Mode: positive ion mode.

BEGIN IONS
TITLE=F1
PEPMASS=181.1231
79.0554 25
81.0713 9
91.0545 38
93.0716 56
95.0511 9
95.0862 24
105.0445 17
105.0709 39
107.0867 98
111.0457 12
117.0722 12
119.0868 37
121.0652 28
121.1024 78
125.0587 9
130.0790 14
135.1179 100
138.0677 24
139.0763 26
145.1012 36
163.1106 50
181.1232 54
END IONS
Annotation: Neutral losses: 2 H2O to 145.1012, C3H6 to 139.0763, CH2O2 to 135.1179, C2H4O2 to 121.1024. Fragment formulas: 135.1179 C10H15+, 107.0867 C8H11+. Likely Dihydroactinidiolide, CC1(C)CCCC2(C)OC(=O)C=C12 (C11H16O2, [M+H]+). Class: Benzofurans. (p = 0.80). Retention time: 5.2 min.
Candidates for C11H16O2 [M+H]+, with the chance of each: Dihydroactinidiolide, CC1(C)CCCC2(C)OC(=O)C=C12: 80%; none of these: 20%

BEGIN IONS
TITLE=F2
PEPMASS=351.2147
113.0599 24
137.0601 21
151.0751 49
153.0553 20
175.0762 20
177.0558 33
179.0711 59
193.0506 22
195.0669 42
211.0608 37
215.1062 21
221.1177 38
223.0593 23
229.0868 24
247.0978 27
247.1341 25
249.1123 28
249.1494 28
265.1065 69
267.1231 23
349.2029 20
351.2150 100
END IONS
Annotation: Unknown. Retention time: 5.3 min.

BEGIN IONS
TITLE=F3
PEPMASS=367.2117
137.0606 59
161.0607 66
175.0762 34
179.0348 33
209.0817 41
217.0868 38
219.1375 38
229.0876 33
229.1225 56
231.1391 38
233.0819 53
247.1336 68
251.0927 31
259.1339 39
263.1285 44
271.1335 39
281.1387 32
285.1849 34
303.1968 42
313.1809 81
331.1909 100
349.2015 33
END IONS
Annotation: Neutral losses: H2O to 349.2015, 2 H2O to 331.1909, 3 H2O to 313.1809, CH2O2 + H2O to 303.1968. C20H31O6+; most likely C20H30O6 as [M+H]+. No structure assigned. (p = 0.73). Retention time: 4.9 min.

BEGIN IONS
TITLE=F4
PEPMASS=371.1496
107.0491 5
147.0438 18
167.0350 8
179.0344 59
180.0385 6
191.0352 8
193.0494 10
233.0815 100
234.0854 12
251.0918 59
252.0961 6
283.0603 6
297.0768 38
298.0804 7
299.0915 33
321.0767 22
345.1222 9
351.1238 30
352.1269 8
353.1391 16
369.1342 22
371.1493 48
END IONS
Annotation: Neutral losses: H2O to 353.1391. Peaks explained: 251.0918 C13H15O5+, 233.0815 C13H13O4+, 179.0344 C9H7O4+. C21H23O6+; most likely C21H22O6 as [M+H]+. No structure assigned. (p = 0.88). Retention time: 4.8 min.

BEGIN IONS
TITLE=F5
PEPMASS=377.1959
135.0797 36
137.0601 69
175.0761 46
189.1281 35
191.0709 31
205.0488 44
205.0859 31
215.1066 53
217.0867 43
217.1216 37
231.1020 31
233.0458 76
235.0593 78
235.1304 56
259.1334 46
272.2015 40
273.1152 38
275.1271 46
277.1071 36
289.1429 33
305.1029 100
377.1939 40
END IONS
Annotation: C21H29O6+; most likely C21H28O6 as [M+H]+. No structure assigned. This scan alone may not settle the call. (p = 0.78). Retention time: 4.9 min.

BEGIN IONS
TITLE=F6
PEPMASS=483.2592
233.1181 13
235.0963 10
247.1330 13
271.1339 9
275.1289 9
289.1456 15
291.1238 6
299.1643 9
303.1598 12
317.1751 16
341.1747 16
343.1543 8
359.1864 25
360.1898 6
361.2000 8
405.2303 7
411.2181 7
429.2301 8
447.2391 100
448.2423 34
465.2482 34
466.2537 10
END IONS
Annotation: Neutral losses: H2O to 465.2482, 2 H2O to 447.2391. Retention time: 4.8 min.

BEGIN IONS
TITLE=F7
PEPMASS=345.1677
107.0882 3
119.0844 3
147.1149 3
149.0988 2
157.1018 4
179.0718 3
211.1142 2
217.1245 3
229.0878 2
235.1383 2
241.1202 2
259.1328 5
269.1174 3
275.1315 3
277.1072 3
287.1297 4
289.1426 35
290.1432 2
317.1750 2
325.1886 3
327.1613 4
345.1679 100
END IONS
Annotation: Best ion formula, uncertain: C18H26NaO5+. (p = 0.69). Retention time: 4.9 min.

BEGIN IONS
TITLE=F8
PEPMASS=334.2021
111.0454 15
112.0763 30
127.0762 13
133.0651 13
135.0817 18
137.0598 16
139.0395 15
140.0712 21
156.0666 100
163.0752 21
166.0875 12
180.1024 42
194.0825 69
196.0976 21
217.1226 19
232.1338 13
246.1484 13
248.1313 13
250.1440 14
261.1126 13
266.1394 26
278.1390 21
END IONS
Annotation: Neutral losses: C4H8 to 278.1390, C5H8 to 266.1394. C19H28NO4+; most likely C19H27NO4 as [M+H]+. No structure assigned. (p = 0.84). Retention time: 4.8 min.

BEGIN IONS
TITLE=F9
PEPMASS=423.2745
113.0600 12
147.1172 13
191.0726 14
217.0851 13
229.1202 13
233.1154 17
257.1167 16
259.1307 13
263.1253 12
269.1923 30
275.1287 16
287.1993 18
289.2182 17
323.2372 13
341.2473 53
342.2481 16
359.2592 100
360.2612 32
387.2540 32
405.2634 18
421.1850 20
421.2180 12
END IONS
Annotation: Neutral losses: H2O to 405.2634, 2 H2O to 387.2540, CH2O2 + H2O to 359.2592. Main product ions: 405.2634 C24H37O5+, 387.2540 C24H35O4+, 359.2592 C23H35O3+. C24H39O6+; most likely C24H38O6 as [M+H]+. No structure assigned. Retention time: 5.1 min.

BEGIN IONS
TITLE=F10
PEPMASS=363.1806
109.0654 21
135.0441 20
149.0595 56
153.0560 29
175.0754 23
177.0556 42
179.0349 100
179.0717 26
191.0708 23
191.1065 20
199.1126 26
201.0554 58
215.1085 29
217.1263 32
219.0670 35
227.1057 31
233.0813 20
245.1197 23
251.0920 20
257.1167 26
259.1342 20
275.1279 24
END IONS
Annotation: C20H27O6+; most likely C20H26O6 as [M+H]+. No structure assigned. (p = 0.84). Retention time: 5.1 min.

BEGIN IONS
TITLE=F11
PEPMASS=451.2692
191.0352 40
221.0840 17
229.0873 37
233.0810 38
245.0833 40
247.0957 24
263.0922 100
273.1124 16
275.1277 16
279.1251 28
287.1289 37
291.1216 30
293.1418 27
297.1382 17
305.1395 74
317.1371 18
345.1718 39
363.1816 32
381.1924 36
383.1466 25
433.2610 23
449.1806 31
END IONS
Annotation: Neutral losses: H2O to 433.2610. Peaks explained: 305.1395 C17H21O5+, 263.0922 C14H15O5+. Best ion formula, uncertain: C25H39O7+. (p = 0.71). Retention time: 5.1 min.

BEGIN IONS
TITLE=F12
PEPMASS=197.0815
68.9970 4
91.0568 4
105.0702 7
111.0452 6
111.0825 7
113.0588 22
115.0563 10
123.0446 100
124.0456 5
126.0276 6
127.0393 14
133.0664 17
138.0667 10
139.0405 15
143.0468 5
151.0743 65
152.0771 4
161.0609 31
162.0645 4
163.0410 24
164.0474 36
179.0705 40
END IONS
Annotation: Neutral losses: H2O to 179.0705, 2 H2O to 161.0609, CH2O2 + H2O to 133.0664. Fragments with one fitting formula: 139.0405 C7H7O3+, 138.0667 C6H8N3O+, 123.0446 C7H7O2+. Retention time: 4.9 min.

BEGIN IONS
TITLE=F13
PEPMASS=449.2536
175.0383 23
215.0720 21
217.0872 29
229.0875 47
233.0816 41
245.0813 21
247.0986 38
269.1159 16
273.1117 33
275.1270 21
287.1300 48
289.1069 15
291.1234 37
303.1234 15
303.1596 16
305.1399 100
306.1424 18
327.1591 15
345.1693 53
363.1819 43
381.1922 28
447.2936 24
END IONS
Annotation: Neutral losses: C5H8 to 381.1922. Assigned ions: 305.1399 C17H21O5+, 287.1300 C17H19O4+, 229.0875 C14H13O3+. Best ion formula, uncertain: C25H37O7+. (p = 0.60). Retention time: 5.1 min.

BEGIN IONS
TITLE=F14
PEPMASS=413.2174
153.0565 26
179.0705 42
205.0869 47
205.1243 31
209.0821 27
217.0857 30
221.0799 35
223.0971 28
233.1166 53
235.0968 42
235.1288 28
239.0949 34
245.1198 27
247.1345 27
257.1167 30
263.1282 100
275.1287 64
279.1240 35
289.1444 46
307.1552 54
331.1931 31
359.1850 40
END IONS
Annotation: Neutral losses: 3 H2O to 359.1850. Best ion formula, uncertain: C21H33O8+. (p = 0.58). Retention time: 5.0 min.

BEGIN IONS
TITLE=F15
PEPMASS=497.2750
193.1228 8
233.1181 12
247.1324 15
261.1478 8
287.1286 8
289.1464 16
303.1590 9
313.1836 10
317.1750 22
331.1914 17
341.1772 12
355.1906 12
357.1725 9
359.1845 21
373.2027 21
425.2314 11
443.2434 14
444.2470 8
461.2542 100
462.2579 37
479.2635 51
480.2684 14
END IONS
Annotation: Neutral losses: 2 H2O to 461.2542, 3 H2O to 443.2434. The ion is C26H41O9+. Retention time: 5.1 min.

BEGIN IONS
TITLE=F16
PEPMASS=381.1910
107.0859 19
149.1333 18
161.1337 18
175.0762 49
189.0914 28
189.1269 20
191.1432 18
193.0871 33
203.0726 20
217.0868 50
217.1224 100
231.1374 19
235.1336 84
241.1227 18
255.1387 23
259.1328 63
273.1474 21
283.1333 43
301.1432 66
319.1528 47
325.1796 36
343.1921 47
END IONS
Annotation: Neutral losses: C6H10O4 to 235.1336. Best ion formula, uncertain: C20H29O7+. (p = 0.75). Retention time: 4.8 min.

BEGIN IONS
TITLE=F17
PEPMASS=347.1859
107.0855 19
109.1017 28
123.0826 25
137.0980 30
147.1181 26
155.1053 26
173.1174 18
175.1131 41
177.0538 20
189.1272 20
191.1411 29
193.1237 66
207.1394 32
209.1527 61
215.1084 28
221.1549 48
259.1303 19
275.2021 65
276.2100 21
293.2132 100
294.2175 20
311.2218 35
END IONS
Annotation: Fragment formulas: 275.2021 C18H27O2+, 221.1549 C14H21O2+, 193.1237 C12H17O2+. The ion is C20H27O5+. Retention time: 5.2 min.

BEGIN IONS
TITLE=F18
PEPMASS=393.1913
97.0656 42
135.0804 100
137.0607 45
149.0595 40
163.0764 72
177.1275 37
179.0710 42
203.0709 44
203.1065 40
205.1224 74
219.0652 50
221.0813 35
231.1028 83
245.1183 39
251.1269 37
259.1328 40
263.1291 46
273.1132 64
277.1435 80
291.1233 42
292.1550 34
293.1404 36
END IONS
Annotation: C21H29O7+; most likely C21H28O7 as [M+H]+. No structure assigned. (p = 0.74). Retention time: 4.9 min.

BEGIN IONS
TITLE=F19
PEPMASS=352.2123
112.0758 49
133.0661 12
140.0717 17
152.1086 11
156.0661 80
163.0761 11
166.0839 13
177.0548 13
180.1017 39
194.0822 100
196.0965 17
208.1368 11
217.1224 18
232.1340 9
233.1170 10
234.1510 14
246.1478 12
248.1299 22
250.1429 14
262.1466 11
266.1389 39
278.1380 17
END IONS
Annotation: Best ion formula, uncertain: C19H30NO5+. Another ion of the same compound would help confirm this. (p = 0.85). Retention time: 4.8 min.

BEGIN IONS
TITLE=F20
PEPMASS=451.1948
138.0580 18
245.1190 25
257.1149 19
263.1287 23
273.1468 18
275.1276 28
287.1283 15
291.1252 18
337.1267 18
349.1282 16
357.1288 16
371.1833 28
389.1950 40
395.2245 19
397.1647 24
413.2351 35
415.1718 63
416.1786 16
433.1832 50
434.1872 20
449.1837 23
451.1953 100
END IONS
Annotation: Neutral losses: 3 H2O to 397.1647. Best ion formula, uncertain: C21H32NaO9+. (p = 0.72). Retention time: 4.9 min.

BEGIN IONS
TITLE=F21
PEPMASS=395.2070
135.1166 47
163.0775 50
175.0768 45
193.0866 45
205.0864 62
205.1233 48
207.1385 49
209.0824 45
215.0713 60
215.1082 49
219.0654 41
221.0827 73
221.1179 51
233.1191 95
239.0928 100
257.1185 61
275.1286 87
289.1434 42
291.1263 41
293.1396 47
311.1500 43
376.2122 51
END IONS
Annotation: C21H31O7+; most likely C21H30O7 as [M+H]+. No structure assigned. (p = 0.80). Retention time: 5.2 min.

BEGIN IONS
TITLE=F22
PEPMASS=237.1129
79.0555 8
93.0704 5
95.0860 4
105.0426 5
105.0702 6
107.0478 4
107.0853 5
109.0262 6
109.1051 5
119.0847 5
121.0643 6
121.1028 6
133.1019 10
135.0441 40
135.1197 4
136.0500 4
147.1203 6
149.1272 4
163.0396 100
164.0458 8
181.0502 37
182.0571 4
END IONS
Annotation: Neutral losses: C4H8 to 181.0502. C13H17O4+; most likely C13H16O4 as [M+H]+. No structure assigned. (p = 0.86). Retention time: 5.3 min.

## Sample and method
Source given for the study: food fermentation metagenome
Mass spectrometer: maXis
Preparation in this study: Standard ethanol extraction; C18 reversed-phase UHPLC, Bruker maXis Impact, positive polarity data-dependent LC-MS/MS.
Method: maXis Impact, C18 RP-UHPLC, positive mode LC-MS/MS
Dose: 10 uL injection
Material: Grain_mixtures_zoo_foods_other_plant
Food description: Styrian Golding hops pellet
Extract: ethanol
Project: GFOP - Food - Plate4 fermented
